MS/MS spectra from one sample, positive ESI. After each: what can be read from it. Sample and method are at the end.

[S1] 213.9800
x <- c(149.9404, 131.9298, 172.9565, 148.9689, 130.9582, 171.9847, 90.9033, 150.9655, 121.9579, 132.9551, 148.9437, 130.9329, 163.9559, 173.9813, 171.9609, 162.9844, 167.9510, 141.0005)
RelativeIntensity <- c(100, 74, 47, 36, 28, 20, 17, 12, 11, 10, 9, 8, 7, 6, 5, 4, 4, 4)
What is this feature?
Likely inorganic or metal-containing ion. (p = 0.80). Eluted at 340 s.

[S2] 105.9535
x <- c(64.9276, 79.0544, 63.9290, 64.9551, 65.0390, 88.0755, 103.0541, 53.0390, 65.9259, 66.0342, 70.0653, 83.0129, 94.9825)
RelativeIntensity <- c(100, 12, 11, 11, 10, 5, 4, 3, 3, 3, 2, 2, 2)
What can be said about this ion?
Unknown. Eluted at 330 s.

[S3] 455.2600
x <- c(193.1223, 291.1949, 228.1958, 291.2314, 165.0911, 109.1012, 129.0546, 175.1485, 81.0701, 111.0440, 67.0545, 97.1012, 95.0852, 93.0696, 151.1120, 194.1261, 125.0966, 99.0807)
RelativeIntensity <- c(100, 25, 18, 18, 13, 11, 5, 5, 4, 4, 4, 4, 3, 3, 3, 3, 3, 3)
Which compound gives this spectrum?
Small ions: 129.0546 C6H9O3+, 109.1012 C8H13+. Eluted at 332 s.

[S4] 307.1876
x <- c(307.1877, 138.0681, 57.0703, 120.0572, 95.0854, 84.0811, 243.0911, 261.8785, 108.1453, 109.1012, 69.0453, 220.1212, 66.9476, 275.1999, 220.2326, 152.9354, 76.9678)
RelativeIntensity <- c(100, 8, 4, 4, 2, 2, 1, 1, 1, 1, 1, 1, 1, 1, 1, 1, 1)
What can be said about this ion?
Ranked ion formulas (unconfirmed): C14H23N6O2+ (score 0.27, explains 60%). Small ions: 109.1012 C8H13+, 95.0854 C7H11+, 84.0811 C5H10N+, 69.0453 C3H5N2+, 57.0703 C4H9+. Commonly read as 84.0811 (lysine or pipecolate immonium), though other structures fit. Eluted at 337 s.

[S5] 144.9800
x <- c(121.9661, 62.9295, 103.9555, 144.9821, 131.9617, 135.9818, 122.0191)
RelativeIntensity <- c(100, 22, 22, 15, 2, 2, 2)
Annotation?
Likely inorganic or metal-containing ion. This scan alone may not settle the call. (p = 0.78). Eluted at 338 s.

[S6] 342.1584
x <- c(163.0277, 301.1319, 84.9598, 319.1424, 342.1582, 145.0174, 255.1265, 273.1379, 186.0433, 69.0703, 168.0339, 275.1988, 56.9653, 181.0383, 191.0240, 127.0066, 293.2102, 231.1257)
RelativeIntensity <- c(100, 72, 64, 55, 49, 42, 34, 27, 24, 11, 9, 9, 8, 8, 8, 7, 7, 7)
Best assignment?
Likely metal adduct ion. (p = 0.57). Eluted at 332 s.

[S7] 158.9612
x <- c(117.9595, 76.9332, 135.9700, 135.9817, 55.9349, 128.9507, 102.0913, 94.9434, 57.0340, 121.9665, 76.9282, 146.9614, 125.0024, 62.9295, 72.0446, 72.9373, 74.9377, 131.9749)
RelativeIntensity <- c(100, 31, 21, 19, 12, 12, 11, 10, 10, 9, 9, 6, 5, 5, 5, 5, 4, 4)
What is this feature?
Likely inorganic or metal-containing ion. (p = 0.80). Eluted at 339 s.

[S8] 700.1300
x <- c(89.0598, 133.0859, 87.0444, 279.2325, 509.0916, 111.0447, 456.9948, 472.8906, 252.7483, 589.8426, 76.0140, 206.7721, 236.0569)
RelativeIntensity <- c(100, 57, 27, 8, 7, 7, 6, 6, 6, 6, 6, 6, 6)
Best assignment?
Small ions: 133.0859 C6H13O3+, 111.0447 C6H7O2+, 89.0598 C4H9O2+, 87.0444 C4H7O2+. Commonly read as 133.0859 (polyethylene glycol unit), 89.0598 (polyethylene glycol unit), though other structures fit. Eluted at 332 s.

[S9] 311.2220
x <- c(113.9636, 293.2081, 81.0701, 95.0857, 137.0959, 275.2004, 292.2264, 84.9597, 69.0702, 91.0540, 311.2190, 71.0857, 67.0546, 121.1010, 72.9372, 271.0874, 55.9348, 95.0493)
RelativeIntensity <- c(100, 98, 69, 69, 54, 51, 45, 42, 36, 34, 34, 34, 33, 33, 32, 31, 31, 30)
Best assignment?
The ion is C18H31O4+. (p = 0.99). Eluted at 327 s.
Fragment ions: 67.0546 = C5H7+; 69.0702 = C5H9+; 71.0857 = C5H11+; 81.0701 = C6H9+; 91.0540 = C7H7+; 95.0493 = C6H7O+; 95.0857 = C7H11+; 121.1010 = C9H13+ (loss of C9H18O4); 137.0959 = C9H13O+ (loss of C9H18O3); 275.2004 = C18H27O2+ (loss of 2 H2O); 311.2190 = precursor

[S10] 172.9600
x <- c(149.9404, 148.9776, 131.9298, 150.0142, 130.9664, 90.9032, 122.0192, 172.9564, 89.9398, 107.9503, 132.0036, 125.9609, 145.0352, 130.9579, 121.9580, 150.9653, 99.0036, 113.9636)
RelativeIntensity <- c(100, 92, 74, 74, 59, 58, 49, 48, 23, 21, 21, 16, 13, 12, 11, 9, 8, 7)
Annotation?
Likely inorganic or metal-containing ion. (p = 0.80). Eluted at 340 s.

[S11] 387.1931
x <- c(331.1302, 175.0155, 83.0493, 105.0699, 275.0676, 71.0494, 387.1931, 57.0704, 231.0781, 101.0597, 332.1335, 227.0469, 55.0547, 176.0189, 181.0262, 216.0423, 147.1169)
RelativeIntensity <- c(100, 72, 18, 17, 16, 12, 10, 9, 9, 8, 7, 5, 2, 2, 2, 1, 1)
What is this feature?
Ion formula probably C21H27N2O5+. (p = 0.75). Eluted at 329 s.
Fragment ions: 57.0704 = C4H9+; 71.0494 = C4H7O+; 83.0493 = C5H7O+; 101.0597 = C5H9O2+; 105.0699 = C8H9+; 275.0676 = C13H11N2O5+ (loss of C8H16); 331.1302 = C17H19N2O5+ (loss of C4H8); 387.1931 = precursor

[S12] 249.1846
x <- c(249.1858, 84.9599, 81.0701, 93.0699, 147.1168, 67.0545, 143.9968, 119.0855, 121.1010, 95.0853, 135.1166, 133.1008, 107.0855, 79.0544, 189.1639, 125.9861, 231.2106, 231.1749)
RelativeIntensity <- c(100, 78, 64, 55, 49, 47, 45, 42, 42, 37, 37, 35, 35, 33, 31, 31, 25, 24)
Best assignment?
The ion is C16H25O2+. (p = 1.00). Eluted at 338 s.
Fragment ions: 67.0545 = C5H7+ (loss of C11H18O2); 79.0544 = C6H7+ (loss of C10H18O2); 81.0701 = C6H9+ (loss of C10H16O2); 93.0699 = C7H9+ (loss of C9H16O2); 95.0853 = C7H11+ (loss of C9H14O2); 107.0855 = C8H11+ (loss of C8H14O2); 119.0855 = C9H11+ (loss of C7H14O2); 121.1010 = C9H13+ (loss of C7H12O2); 133.1008 = C10H13+ (loss of C6H12O2); 135.1166 = C10H15+ (loss of C6H10O2); 147.1168 = C11H15+ (loss of C5H10O2); 189.1639 = C14H21+ (loss of C2H4O2); 231.1749 = C16H23O+ (loss of H2O); 249.1858 = precursor

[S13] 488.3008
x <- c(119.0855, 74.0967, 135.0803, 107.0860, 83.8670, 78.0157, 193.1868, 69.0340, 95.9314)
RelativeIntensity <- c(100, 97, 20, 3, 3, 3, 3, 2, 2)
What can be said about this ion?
Ranked ion formulas (unconfirmed): C28H42NO6+ (score 0.82, explains 81%). Assuming C28H42NO6+: fragments: 135.0803 C9H11O+, 119.0855 C9H11+, 74.0967 C4H12N+. Eluted at 336 s.

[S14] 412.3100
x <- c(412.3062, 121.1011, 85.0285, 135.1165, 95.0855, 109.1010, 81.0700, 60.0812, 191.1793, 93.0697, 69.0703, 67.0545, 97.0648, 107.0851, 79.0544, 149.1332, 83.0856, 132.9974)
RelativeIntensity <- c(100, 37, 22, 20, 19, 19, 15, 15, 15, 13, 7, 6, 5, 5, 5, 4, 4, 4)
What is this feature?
Small ions: 149.1332 C11H17+, 135.1165 C10H15+, 121.1011 C9H13+, 109.1010 C8H13+, 107.0851 C8H11+, 97.0648 C6H9O+, 95.0855 C7H11+, 93.0697 C7H9+, 85.0285 C4H5O2+, 83.0856 C6H11+, 81.0700 C6H9+, 79.0544 C6H7+, 69.0703 C5H9+, 67.0545 C5H7+, 60.0812 C3H10N+. Commonly read as 85.0285 (the acylcarnitine marker), though other structures fit. Eluted at 338 s.

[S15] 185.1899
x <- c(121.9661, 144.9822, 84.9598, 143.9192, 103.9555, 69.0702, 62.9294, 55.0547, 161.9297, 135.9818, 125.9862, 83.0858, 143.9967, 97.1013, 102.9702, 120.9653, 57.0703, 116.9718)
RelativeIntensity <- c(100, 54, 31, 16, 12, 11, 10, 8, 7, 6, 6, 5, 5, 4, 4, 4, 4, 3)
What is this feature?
Ion formula probably C12H25O+. Much of the strong signal is not assigned to this ion. Eluted at 327 s.

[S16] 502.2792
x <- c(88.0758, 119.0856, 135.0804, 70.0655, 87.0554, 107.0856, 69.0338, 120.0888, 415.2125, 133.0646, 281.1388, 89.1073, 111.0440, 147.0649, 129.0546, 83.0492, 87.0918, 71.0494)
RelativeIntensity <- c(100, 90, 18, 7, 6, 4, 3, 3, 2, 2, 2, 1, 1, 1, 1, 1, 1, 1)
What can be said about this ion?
Small ions: 135.0804 C9H11O+, 119.0856 C9H11+, 88.0758 C4H10NO+, 87.0554 C3H7N2O+, 70.0655 C4H8N+. Eluted at 334 s.

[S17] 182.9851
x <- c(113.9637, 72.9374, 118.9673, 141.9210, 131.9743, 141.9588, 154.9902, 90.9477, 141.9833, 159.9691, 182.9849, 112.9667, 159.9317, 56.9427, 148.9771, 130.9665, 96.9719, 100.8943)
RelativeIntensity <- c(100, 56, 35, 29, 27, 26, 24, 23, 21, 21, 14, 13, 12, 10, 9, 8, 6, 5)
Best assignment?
Likely inorganic or metal-containing ion. (p = 0.80). Eluted at 338 s.

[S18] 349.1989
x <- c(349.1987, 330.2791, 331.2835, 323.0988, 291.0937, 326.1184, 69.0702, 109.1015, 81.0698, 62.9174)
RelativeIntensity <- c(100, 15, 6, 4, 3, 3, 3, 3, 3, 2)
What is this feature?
Small ions: 109.1015 C8H13+, 81.0698 C6H9+, 69.0702 C5H9+. Eluted at 331 s.

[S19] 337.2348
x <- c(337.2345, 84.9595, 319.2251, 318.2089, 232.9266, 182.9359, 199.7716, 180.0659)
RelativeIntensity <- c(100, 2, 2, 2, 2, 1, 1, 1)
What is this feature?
Ion formula probably C18H34NaO4+. This scan alone may not settle the call. Eluted at 328 s.

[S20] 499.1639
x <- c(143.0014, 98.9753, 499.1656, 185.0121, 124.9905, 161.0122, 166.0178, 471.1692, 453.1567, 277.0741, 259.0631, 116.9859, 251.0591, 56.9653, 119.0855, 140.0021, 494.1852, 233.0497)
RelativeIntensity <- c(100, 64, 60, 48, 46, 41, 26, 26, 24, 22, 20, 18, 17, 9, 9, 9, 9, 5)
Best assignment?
Mass differences fit CO to 471.1692. Small ions: 119.0855 C9H11+. Eluted at 335 s.

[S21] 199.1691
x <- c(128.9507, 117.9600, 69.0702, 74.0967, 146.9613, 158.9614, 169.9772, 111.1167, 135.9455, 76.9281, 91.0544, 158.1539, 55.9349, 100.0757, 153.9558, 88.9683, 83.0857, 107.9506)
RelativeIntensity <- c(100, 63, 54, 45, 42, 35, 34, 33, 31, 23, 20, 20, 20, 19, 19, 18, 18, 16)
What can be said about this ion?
C12H23O2+; most likely C12H22O2 as [M+H]+. No structure assigned. Much of the strong signal is not assigned to this ion. Eluted at 331 s.

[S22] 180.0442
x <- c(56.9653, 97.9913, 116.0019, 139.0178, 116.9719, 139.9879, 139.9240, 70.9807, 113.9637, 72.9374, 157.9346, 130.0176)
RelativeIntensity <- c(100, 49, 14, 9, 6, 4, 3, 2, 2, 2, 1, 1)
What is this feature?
Likely calcium adduct ion: CaC6H10N3O+. (p = 0.94). Eluted at 334 s.

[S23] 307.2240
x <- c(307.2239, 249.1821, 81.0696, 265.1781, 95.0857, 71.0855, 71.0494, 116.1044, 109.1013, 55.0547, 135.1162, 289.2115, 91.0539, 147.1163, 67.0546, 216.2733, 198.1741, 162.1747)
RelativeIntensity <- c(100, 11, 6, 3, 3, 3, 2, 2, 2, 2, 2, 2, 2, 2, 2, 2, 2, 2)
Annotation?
Ion formula probably C17H32NaO3+. This scan alone may not settle the call. (p = 0.69). Eluted at 330 s.
Fragment ions: 55.0547 = C4H7+; 67.0546 = C5H7+; 71.0494 = C4H7O+; 71.0855 = C5H11+; 81.0696 = C6H9+; 91.0539 = C7H7+; 95.0857 = C7H11+; 109.1013 = C8H13+ (loss of C9H19NaO3); 135.1162 = C10H15+ (loss of C7H17NaO3); 147.1163 = C11H15+ (loss of C6H17NaO3); 249.1821 = C14H26NaO2+ (loss of C3H6O); 265.1781 = C14H26NaO3+ (loss of C3H6); 307.2239 = precursor

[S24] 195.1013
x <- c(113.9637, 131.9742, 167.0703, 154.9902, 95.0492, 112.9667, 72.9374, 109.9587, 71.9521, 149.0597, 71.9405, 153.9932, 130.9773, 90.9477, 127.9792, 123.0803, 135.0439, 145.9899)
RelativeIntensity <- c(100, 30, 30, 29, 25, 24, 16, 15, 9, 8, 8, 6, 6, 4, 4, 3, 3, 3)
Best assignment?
C11H15O3+; most likely C11H14O3 as [M+H]+. No structure assigned. Much of the strong signal is not assigned to this ion. Eluted at 334 s.

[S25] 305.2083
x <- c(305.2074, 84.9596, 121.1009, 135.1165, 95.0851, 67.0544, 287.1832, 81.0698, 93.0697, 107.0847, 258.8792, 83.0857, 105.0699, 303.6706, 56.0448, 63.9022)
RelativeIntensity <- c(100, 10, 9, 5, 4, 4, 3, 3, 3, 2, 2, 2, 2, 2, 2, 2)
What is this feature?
The ion is C17H30NaO3+. This ion alone may not settle the call. (p = 0.96). Eluted at 340 s.
Fragment ions: 67.0544 = C5H7+; 81.0698 = C6H9+; 83.0857 = C6H11+; 93.0697 = C7H9+; 95.0851 = C7H11+; 105.0699 = C8H9+; 107.0847 = C8H11+ (loss of C9H19NaO3); 121.1009 = C9H13+ (loss of C8H17NaO3); 135.1165 = C10H15+ (loss of C7H15NaO3); 305.2074 = precursor

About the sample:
Source: Mus musculus
Mass spectrometer: Q Exactive
Preparation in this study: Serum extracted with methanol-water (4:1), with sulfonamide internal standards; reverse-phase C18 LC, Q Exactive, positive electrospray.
Run details: material: serum; treatment: sleep deprivation; strain: C57BL/6N; method: C18 reverse phase, positive mode, Q Exactive; extract: methanol-water (4:1)
Project: ONR Primary - plasma
